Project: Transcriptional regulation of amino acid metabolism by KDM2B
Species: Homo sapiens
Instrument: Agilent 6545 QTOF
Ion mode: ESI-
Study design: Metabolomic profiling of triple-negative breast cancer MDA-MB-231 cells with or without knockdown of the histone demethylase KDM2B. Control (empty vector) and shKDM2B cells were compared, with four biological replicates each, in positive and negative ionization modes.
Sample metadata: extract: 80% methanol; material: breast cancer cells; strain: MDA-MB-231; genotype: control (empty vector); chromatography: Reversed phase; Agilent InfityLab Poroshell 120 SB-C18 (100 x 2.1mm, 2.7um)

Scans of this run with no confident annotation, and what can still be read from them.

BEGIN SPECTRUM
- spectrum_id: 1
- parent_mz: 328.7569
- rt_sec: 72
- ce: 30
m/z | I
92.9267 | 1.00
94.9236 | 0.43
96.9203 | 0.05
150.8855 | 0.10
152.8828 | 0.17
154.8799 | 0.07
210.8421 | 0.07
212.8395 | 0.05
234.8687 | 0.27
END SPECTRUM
Likely inorganic or metal-containing ion.

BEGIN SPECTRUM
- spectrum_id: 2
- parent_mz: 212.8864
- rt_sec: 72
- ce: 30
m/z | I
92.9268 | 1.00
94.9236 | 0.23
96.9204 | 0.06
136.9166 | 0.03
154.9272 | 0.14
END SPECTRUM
Likely inorganic or metal-containing ion.

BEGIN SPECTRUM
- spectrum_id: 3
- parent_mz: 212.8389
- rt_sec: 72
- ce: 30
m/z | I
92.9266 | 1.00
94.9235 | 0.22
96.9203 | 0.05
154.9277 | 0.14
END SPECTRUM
Likely inorganic or metal-containing ion.

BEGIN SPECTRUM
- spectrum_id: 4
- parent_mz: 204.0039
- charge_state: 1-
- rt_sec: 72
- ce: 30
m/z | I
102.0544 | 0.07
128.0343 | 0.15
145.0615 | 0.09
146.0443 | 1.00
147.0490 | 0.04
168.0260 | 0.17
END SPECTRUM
Precursor loses HCl to 168.0260.

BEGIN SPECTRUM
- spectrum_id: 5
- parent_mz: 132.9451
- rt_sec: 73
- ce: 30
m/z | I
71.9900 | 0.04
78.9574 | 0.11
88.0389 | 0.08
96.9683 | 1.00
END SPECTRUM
Likely inorganic or metal-containing ion.

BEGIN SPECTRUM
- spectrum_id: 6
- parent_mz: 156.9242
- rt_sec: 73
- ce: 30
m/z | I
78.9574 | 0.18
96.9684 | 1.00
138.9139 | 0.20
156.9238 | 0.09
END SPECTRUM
Likely inorganic or metal-containing ion.

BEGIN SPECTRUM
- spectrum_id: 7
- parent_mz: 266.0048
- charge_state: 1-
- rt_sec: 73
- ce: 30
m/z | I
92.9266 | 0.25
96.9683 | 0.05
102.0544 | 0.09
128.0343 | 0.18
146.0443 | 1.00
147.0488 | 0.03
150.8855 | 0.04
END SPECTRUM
Tentative composition C5H10NNaO8P-. This ion alone may not settle the call.

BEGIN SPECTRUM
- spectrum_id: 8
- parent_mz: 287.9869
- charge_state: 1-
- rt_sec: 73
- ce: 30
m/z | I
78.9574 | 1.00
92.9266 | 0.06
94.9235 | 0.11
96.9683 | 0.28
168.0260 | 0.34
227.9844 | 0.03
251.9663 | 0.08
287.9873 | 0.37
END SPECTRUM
Likely inorganic or metal-containing ion.

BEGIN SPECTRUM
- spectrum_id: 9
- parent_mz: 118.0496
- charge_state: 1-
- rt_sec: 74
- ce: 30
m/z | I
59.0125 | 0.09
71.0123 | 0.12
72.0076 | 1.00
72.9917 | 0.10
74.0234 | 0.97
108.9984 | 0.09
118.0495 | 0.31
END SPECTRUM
Precursor loses C2H7N to 72.9917, C2H6O to 72.0076.

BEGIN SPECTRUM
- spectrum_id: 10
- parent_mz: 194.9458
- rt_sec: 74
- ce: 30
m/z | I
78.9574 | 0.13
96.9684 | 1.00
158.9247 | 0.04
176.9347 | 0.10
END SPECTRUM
Likely inorganic or metal-containing ion.

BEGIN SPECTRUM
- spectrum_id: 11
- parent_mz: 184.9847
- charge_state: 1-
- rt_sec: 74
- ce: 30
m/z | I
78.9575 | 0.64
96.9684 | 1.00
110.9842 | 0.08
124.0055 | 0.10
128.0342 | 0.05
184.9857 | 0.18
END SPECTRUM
Likely inorganic or metal-containing ion. This scan alone may not settle the call.

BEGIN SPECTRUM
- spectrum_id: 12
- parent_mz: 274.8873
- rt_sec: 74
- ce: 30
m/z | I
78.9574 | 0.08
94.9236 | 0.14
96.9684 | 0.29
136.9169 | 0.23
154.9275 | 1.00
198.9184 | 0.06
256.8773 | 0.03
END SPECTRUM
Likely inorganic or metal-containing ion.

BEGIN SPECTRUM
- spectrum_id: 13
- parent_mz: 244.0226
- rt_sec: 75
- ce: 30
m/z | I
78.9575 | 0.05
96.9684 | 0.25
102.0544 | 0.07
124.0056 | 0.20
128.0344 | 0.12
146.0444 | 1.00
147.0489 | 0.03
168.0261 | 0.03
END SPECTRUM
Precursor loses H3PO4 to 146.0444. Tentative composition C5H11NO8P-.

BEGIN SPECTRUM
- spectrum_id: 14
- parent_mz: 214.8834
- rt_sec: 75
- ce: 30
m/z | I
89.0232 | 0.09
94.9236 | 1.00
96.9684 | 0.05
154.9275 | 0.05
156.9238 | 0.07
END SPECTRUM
Likely inorganic or metal-containing ion. The spectrum may be mixed.

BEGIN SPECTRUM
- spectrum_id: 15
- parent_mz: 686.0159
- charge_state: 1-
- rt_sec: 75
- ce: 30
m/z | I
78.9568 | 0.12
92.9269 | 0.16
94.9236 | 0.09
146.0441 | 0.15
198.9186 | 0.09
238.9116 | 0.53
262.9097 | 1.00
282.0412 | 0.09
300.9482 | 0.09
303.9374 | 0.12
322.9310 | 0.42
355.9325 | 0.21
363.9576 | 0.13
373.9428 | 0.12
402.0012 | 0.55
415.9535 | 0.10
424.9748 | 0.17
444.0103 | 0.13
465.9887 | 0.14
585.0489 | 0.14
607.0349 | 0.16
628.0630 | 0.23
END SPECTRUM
Likely inorganic or metal-containing ion.

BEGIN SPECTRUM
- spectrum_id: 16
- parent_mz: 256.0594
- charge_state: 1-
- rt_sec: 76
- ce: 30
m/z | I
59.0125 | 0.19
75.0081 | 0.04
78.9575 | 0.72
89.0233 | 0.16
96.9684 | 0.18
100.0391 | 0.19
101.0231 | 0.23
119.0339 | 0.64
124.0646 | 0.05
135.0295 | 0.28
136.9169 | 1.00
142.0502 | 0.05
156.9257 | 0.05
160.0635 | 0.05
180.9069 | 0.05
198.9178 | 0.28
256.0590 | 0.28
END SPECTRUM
Tentative composition C8H15ClNO6-.

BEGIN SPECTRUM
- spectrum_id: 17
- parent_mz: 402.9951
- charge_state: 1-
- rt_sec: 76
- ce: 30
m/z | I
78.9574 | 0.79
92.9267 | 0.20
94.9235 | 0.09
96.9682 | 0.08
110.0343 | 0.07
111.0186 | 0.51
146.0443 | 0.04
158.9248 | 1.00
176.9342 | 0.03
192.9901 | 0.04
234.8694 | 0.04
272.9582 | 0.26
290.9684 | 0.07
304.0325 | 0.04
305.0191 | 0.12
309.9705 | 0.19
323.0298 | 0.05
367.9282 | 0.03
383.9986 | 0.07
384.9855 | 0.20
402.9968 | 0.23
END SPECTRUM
Composition C9H13N2O12P2-; not identified further. Some main peaks are unassigned, so the spectrum may be mixed.

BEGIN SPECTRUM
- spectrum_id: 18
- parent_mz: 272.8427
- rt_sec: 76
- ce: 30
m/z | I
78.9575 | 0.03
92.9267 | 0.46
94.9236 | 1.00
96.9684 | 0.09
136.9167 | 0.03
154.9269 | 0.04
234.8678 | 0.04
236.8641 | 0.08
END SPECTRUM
Likely inorganic or metal-containing ion.

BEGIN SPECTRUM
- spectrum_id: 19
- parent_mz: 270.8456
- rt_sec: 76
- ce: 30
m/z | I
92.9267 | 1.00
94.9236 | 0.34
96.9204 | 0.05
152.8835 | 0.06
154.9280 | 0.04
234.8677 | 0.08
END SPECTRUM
Likely inorganic or metal-containing ion.

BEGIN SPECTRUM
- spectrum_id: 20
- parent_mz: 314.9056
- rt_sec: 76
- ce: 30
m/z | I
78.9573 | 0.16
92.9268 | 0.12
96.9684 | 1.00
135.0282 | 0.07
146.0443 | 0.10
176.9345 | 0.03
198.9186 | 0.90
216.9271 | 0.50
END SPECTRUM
Likely inorganic or metal-containing ion.

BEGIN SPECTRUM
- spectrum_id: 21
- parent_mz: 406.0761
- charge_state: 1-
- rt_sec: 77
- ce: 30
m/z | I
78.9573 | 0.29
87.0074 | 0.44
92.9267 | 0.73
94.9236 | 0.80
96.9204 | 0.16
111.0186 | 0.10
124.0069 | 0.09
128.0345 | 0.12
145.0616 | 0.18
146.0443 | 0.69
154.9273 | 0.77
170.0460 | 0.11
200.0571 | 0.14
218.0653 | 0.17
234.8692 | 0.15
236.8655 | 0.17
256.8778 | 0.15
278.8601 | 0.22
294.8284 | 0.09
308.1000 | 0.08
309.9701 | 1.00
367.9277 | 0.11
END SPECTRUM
Likely inorganic or metal-containing ion. The spectrum may be mixed.

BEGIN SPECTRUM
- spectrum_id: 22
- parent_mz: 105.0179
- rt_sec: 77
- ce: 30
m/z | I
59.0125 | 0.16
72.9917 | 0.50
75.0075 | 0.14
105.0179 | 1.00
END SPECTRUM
Precursor loses CH2O to 75.0075, CH4O to 72.9917, CH2O2 to 59.0125.
